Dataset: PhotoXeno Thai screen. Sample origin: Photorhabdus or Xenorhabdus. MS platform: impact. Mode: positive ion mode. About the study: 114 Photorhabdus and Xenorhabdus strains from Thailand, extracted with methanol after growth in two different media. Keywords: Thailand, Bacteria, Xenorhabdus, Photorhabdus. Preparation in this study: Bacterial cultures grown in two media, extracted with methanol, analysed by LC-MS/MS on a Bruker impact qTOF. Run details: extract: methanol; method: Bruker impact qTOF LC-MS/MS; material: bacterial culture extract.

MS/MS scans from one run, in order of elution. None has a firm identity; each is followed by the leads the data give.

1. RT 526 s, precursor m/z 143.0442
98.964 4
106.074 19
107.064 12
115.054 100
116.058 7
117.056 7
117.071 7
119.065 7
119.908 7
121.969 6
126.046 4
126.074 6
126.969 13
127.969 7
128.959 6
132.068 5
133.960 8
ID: Tentative composition C5H7N2O3+. Some main peaks are unassigned, so the spectrum may be mixed.

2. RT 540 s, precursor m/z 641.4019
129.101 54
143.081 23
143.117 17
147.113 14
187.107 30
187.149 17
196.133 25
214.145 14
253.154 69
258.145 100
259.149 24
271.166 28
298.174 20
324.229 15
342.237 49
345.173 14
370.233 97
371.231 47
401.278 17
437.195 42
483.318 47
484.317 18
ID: Not annotated.

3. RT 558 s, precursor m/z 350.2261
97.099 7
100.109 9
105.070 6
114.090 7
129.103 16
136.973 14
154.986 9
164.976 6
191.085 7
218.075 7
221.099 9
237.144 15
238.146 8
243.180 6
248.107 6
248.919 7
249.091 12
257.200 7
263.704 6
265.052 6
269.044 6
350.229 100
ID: Tentative composition C18H33NNaO4+. This ion alone may not settle the call.
